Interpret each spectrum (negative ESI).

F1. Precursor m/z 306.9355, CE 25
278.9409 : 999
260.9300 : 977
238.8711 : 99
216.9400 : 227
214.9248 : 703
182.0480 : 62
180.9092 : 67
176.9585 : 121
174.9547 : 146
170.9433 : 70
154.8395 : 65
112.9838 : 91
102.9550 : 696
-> Reads as inorganic or metal-containing ion. Confidence 0.80. Observed at 3.7 min.

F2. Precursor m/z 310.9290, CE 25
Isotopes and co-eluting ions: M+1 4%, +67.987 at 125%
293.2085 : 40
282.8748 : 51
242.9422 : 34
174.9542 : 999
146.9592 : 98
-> Reads as inorganic or metal-containing ion. Confidence 0.80. Observed at 3.7 min.

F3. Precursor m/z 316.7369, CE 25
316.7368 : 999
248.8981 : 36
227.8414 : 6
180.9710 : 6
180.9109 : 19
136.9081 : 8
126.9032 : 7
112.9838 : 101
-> Reads as inorganic or metal-containing ion. Confidence 0.80. Observed at 3.7 min.

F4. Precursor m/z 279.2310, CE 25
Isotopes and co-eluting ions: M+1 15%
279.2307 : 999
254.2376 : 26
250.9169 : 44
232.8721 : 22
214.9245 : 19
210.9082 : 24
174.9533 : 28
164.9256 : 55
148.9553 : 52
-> The ion is C18H31O2-. Observed at 3.6 min.

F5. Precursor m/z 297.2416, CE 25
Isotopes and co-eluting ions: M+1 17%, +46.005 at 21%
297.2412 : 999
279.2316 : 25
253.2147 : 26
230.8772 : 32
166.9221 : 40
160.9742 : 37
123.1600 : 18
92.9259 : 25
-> The ion is C18H33O3-. This scan alone may not settle the call. Observed at 3.7 min.

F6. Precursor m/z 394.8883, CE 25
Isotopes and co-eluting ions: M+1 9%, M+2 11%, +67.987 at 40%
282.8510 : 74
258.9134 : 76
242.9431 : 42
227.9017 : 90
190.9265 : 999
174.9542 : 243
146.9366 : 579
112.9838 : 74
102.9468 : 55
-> Reads as inorganic or metal-containing ion. Confidence 0.80. Observed at 3.7 min.

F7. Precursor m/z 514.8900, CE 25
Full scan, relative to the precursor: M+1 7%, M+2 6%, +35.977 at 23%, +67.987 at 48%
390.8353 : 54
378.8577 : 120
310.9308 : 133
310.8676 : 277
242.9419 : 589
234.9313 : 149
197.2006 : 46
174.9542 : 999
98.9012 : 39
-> Reads as inorganic or metal-containing ion. Confidence 0.80. Observed at 3.6 min.

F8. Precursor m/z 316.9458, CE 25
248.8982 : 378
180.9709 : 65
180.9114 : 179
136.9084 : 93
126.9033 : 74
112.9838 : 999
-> Reads as inorganic or metal-containing ion. Confidence 0.80. The spectrum may be mixed. Observed at 3.6 min.

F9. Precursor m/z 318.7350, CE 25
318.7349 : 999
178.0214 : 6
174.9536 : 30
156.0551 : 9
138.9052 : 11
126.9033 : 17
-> Reads as inorganic or metal-containing ion. Confidence 0.65. Observed at 3.7 min.

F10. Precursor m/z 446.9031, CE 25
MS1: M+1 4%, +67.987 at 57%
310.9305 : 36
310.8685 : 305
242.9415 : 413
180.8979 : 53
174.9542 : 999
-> Reads as inorganic or metal-containing ion. Confidence 0.80. Observed at 3.7 min.

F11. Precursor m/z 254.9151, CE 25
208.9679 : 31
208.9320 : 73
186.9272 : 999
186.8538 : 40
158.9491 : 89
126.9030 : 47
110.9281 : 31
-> Reads as inorganic or metal-containing ion. Confidence 0.80. The spectrum may be mixed. Observed at 3.7 min.

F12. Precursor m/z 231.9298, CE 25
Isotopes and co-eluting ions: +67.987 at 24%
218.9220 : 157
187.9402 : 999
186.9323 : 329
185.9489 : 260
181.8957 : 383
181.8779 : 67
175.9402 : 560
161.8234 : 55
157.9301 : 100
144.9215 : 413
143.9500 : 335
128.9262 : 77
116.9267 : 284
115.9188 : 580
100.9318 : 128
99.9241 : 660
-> Reads as inorganic or metal-containing ion. Confidence 0.80. Observed at 3.7 min.

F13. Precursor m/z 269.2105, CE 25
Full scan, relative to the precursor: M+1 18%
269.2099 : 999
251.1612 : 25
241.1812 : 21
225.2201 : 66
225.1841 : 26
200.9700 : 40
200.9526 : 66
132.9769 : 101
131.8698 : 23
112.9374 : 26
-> Tentative composition C16H29O3-. This scan alone may not settle the call. Observed at 3.7 min.

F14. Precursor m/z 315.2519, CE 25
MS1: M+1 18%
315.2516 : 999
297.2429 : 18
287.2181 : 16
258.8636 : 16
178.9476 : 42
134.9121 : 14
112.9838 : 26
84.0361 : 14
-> Tentative composition C18H35O4-. This scan alone may not settle the call. Observed at 3.6 min.

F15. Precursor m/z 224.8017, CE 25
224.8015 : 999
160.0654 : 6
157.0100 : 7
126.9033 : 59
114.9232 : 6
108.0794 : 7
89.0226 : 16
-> Reads as inorganic or metal-containing ion. This scan alone may not settle the call. Confidence 0.78. Observed at 3.6 min.

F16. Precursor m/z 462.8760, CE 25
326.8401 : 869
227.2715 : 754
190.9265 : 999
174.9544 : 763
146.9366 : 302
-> Reads as inorganic or metal-containing ion. Confidence 0.65. The spectrum may be mixed. Observed at 3.6 min.

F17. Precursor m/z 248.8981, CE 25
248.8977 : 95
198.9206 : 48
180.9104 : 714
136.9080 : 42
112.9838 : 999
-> Reads as inorganic or metal-containing ion. Confidence 0.80. The spectrum may be mixed. Observed at 3.7 min.

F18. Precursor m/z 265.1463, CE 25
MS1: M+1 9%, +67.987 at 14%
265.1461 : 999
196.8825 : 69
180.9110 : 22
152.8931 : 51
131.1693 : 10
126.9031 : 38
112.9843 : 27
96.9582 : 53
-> Reads as inorganic or metal-containing ion. Confidence 0.80. Observed at 3.7 min.

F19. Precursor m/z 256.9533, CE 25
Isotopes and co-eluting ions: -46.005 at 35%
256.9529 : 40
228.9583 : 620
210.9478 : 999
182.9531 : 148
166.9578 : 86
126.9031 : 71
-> Reads as inorganic or metal-containing ion. Confidence 0.80. Observed at 3.6 min.

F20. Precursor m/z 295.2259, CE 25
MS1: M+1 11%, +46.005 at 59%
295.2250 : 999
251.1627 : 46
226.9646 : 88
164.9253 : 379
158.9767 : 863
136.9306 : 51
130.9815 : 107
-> Reads as inorganic or metal-containing ion. Confidence 0.80. Observed at 3.7 min.

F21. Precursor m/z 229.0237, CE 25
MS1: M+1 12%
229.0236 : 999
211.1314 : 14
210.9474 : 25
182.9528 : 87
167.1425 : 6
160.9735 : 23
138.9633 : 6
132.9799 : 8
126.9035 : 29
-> Reads as inorganic or metal-containing ion. Confidence 0.80. Observed at 3.7 min.

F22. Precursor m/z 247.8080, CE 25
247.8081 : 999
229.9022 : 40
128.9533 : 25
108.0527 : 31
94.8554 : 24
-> Reads as inorganic or metal-containing ion. Confidence 0.65. Observed at 3.7 min.

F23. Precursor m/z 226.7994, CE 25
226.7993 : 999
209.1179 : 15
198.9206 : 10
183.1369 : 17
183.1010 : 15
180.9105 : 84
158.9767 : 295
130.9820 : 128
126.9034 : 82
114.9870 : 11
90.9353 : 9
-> Reads as inorganic or metal-containing ion. Confidence 0.80. Observed at 3.7 min.

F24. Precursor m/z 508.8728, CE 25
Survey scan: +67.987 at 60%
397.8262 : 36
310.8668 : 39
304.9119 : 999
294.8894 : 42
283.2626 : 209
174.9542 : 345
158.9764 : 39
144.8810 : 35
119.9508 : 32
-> Reads as inorganic or metal-containing ion. Confidence 0.80. Observed at 3.7 min.

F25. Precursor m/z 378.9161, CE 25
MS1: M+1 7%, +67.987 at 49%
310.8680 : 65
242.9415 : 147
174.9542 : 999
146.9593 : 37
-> Reads as inorganic or metal-containing ion. Confidence 0.80. Observed at 3.7 min.

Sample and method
Organism or sample type: Mus musculus
Mass spectrometer: Thermo Q Exactive Plus Orbitrap
This injection: material: liver; time: 16 weeks; treatment: normal diet; genotype: LBP overexpression knock-in (LBP KI/KI); method: negative mode, reversed phase C18; chromatography: Reversed phase; ACQUITY UPLC CSH C18 (100 x 2.1mm,1.7um)
Title: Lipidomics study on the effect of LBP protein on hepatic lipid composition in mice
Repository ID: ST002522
